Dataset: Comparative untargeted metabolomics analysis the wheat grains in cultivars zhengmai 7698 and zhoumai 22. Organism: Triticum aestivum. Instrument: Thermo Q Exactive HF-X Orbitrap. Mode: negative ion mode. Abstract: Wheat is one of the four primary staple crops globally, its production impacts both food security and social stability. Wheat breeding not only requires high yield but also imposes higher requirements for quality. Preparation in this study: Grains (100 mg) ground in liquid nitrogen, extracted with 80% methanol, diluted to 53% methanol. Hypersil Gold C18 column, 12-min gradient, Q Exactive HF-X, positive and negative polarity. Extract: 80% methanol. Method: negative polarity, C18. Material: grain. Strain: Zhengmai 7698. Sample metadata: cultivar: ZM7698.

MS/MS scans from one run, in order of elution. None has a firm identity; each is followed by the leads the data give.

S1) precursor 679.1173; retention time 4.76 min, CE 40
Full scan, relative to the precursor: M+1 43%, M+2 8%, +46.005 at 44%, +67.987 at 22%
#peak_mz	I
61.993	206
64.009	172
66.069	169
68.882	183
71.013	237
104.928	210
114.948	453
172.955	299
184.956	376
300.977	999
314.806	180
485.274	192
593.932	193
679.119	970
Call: Reads as inorganic or metal-containing ion. (p = 0.65)

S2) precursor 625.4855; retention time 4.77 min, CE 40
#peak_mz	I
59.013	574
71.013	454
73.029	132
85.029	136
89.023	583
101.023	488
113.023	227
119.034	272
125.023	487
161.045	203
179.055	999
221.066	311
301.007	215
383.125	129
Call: No annotation. The spectrum may be mixed.

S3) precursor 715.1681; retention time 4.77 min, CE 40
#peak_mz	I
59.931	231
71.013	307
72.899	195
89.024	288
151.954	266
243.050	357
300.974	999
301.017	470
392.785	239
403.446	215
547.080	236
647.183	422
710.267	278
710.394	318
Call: Unassigned. The spectrum may be mixed.

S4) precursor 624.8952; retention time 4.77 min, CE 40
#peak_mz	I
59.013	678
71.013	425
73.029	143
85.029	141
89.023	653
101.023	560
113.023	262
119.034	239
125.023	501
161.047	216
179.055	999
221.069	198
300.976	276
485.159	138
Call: No confident match or formula. The spectrum may be mixed.

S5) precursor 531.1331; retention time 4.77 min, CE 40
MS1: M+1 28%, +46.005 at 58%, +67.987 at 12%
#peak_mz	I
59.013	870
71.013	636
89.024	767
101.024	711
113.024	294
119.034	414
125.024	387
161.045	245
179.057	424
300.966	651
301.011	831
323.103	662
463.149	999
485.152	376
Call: Not annotated.

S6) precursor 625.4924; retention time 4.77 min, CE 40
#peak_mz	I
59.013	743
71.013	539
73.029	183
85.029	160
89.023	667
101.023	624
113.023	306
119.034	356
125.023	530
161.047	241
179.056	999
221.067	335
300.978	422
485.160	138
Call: Unassigned. The spectrum may be mixed.

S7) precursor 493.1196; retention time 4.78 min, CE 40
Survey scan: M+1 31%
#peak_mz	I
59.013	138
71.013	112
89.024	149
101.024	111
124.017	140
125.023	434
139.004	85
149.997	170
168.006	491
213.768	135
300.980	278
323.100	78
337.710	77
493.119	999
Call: Unassigned.

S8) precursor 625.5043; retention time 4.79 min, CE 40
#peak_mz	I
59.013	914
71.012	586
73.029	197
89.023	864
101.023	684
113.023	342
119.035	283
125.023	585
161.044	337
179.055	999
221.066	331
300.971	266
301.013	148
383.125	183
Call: No confident match or formula. The spectrum may be mixed.

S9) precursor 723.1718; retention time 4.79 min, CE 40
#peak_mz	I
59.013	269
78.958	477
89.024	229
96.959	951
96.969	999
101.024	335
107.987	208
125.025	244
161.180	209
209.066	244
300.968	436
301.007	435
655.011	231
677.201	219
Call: No annotation. The spectrum may be mixed.

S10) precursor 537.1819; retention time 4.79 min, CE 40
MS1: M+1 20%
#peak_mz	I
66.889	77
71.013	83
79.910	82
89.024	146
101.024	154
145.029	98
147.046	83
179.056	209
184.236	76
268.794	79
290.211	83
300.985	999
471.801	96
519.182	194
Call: Not annotated.

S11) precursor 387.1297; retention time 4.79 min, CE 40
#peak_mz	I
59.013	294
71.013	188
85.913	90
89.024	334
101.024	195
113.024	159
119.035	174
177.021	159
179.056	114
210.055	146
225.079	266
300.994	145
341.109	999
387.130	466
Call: The ion is C17H23O10-. The spectrum may be mixed.

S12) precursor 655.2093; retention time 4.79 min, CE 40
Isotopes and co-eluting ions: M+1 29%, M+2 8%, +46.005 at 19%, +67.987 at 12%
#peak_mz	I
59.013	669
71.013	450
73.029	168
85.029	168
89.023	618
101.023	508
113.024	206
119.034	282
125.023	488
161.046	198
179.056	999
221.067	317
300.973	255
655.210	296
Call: Ion formula probably C26H39O19-. (p = 0.83).
Annotated peaks: 655.210 = C26H39O19- (precursor) | 179.056 = C6H11O6- | 125.023 = C6H5O3- | 119.034 = C4H7O4- | 113.024 = C5H5O3- | 101.023 = C4H5O3- | 89.023 = C3H5O3- | 85.029 = C4H5O2- | 73.029 = C3H5O2- | 71.013 = C3H3O2- | 59.013 = C2H3O2-

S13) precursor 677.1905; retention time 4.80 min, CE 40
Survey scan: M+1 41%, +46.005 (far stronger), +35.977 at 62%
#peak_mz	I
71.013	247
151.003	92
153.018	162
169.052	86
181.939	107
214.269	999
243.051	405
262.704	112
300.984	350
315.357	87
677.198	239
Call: Ion formula probably C26H38NaO19-. Another ion of the same compound would help confirm this.

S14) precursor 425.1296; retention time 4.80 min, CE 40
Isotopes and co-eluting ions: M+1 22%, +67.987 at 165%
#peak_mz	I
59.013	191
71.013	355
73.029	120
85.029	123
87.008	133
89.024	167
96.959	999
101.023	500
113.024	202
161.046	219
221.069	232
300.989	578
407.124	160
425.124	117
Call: Ion formula probably C16H25O13-. Another ion of the same compound would help confirm this.

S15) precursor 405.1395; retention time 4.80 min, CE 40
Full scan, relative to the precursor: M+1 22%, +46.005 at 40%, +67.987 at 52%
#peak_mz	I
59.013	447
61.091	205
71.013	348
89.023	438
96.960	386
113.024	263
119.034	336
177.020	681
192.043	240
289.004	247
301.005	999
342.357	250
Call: Ion formula probably C17H25O11-. Another ion of the same compound would help confirm this.

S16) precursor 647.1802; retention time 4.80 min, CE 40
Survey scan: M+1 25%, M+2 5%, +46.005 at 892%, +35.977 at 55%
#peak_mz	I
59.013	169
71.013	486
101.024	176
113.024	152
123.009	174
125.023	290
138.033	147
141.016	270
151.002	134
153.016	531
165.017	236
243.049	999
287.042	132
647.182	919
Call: No annotation.

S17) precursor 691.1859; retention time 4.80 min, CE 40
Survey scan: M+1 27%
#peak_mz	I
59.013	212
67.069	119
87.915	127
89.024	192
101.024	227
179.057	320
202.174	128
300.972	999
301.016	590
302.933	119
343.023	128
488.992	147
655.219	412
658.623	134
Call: Ion formula probably C26H40ClO19-. Another ion of the same compound would help confirm this.

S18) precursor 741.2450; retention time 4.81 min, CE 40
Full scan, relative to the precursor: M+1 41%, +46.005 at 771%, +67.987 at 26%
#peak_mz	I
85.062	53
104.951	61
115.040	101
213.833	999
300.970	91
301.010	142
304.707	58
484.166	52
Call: Ion formula probably C30H45O21-. Another ion of the same compound would help confirm this. Much of the strong signal is not assigned to this ion.

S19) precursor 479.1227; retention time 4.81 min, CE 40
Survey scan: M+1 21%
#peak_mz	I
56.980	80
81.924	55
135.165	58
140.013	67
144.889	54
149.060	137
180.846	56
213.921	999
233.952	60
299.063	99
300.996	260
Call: Ion formula probably C17H28NaO12S-. Another ion of the same compound would help confirm this. Much of the strong signal is not assigned to this ion.

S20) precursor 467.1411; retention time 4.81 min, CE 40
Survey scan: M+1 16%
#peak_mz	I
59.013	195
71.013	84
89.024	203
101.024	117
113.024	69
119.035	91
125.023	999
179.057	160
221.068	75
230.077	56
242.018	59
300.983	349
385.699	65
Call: C18H27O14-; most likely C18H28O14 as [M-H]-. No structure assigned. (p = 0.85).
Annotated peaks: 125.023 = C6H5O3- | 119.035 = C4H7O4- | 113.024 = C5H5O3- | 101.024 = C4H5O3- | 89.024 = C3H5O3- | 71.013 = C3H3O2- | 59.013 = C2H3O2-

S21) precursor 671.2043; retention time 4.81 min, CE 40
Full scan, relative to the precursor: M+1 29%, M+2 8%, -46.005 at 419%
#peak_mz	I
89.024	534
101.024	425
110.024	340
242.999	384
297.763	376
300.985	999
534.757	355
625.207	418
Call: The ion is C26H39O20-. Another ion of the same compound would help confirm this.

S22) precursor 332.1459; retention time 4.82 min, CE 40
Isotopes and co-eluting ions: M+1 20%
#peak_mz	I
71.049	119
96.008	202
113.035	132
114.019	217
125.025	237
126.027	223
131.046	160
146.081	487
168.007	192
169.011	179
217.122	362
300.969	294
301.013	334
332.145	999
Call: Not annotated.

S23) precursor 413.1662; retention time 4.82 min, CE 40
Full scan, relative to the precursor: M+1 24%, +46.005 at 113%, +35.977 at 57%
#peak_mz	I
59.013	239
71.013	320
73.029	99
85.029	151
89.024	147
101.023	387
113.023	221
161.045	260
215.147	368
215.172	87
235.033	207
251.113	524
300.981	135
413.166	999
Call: Not annotated.

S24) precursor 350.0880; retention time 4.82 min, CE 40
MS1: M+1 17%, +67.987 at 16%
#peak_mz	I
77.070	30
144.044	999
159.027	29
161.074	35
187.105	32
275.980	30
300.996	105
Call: Ion formula probably C16H16NO8-. (p = 0.71).
Annotated peaks: 144.044 = C9H6NO-

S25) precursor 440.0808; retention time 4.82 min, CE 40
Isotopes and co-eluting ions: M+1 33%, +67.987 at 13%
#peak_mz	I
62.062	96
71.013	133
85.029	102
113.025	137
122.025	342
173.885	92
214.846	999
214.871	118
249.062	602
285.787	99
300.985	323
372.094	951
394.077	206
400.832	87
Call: Ion formula probably C16H19NNaO12-. Another ion of the same compound would help confirm this.

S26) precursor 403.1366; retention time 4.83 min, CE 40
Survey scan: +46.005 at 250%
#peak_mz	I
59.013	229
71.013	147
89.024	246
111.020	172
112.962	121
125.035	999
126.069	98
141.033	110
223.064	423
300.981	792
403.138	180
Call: Ion formula probably C16H23N2O10-. (p = 0.51).
Annotated peaks: 125.035 = C5H5N2O2- | 89.024 = C3H5O3- | 71.013 = C3H3O2- | 59.013 = C2H3O2-
Ranked candidates for C16H24N2O10 [M-H]-: 33% Cc1cn(C2CC(O)C(COC3OC(CO)C(O)C(O)C3O)O2)c(=O)[nH]c1=O | 67% none of these

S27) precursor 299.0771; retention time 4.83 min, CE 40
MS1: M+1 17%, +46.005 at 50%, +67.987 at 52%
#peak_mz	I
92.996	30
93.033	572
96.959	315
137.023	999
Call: C13H15O8-; most likely C13H16O8 as [M-H]-. No structure assigned. (p = 0.77).
Annotated peaks: 137.023 = C7H5O3- (C6H10O5 lost) | 93.033 = C6H5O-

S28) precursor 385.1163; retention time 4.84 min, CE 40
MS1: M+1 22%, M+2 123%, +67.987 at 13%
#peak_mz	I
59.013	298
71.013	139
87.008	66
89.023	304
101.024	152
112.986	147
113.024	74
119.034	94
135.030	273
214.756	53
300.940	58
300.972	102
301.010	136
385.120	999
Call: C14H23O12-; most likely C14H24O12 as [M-H]-. No structure assigned. What was isolated is the M+2 isotope of that ion. (p = 0.74)

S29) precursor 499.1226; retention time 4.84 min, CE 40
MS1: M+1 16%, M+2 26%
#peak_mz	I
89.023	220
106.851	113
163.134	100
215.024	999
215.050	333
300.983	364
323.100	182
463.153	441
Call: The ion is C19H28ClO13-. Another ion of the same compound would help confirm this.
